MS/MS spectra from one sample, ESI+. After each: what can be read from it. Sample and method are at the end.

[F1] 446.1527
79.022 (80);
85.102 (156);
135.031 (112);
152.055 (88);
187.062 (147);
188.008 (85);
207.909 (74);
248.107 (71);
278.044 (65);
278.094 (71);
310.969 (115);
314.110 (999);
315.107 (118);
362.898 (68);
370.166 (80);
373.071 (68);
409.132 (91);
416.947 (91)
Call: Neutral losses: C5H8O4 to 314.110. Small ions: 85.102 C6H13+. tR 0.6 min.

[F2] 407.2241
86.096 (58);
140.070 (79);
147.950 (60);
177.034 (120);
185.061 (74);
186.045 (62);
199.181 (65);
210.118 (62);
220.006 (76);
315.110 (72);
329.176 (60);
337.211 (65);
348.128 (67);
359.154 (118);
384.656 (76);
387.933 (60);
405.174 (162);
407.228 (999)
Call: Neutral losses: C6H6 to 329.176. Small ions: 86.096 C5H12N+. Commonly read as 86.096 (leucine or isoleucine immonium), though other structures fit. tR 2.9 min.

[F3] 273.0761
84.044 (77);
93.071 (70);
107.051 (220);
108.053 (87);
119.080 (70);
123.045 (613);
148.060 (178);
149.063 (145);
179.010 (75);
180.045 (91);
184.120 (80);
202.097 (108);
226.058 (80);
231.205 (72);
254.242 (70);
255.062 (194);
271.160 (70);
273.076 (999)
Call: Ion formula probably C15H13O5+. tR 3.8 min.

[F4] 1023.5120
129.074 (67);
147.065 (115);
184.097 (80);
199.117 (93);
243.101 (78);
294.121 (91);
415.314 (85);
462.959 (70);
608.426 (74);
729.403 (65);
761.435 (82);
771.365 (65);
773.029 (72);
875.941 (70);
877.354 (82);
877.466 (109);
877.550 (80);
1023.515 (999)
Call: Tentatively CC1CCC2(OC1)OC1CC3C4CC=C5CC(OC6OC(CO)C(OC7OC(C)C(O)C(O)C7OC7OCC(O)C(O)C7O)C(O)C6OC6OC(C)C(O)C(O)C6O)CCC5(C)C4CCC3(C)C1C2C or a related isomer (C50H80O20, [M+Na]+). Another ion of the same compound would help confirm this. Estimated probability 0.50. tR 5.4 min.
Assigned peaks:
- 1023.515: precursor
- 761.435: C38H65O15+
- 462.959: C12H8NaO18+
- 294.121: C17H19NaO3+•
- 243.101: C15H15O3+
- 147.065: C6H11O4+

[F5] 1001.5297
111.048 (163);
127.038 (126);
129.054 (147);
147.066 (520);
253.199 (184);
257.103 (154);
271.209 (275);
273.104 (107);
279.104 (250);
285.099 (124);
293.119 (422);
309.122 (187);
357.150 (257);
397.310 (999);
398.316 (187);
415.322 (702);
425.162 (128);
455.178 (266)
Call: Tentatively CC1CCC2(OC1)OC1CC3C4CC=C5CC(OC6OC(CO)C(OC7OC(C)C(O)C(O)C7OC7OCC(O)C(O)C7O)C(O)C6OC6OC(C)C(O)C(O)C6O)CCC5(C)C4CCC3(C)C1C2C or a related isomer (C50H80O20, [M+H]+). Class: Steroids and steroid derivatives. Estimated probability 0.51. tR 5.4 min.
Assigned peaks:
- 425.162: C24H25O7+
- 415.322: C27H43O3+
- 397.310: C27H41O2+
- 357.150: C24H21O3+
- 257.103: C12H17O6+
- 147.066: C6H11O4+
- 129.054: C6H9O3+
- 127.038: C6H7O3+
Structure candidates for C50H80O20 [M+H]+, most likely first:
- CC1CCC2(OC1)OC1CC3C4CC=C5CC(OC6OC(CO)C(OC7OC(C)C(O)C(O)C7OC7OCC(O)C(O)C7O)C(O)C6OC6OC(C)C(O)C(O)C6O)CCC5(C)C4CCC3(C)C1C2C: 4%
- CC1CCC2(OC1)OC1CC3C4CC=C5CC(OC6OC(CO)C(OC7OC(C)C(O)C(OC8OCC(O)C(O)C8O)C7O)C(O)C6OC6OC(C)C(O)C(O)C6O)CCC5(C)C4CCC3(C)C1C2C: 3%
- CC1CCC2(OC1)OC1CC3C4CC=C5CC(OC6OC(CO)C(OC7OC(COC8OC(C)C(O)C(O)C8O)C(O)C7O)C(O)C6OC6OC(C)C(O)C(O)C6O)CCC5(C)C4CCC3(C)C1C2C: 3%
- other: 90%

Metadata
Source: Homo sapiens
Mass spectrometer: maXis
Study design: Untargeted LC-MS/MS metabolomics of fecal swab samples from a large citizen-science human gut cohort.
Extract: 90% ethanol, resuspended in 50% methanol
Material: feces
Clinical group: unhealthy (not otherwise specified)
Data set: AmericanGut3K dataset
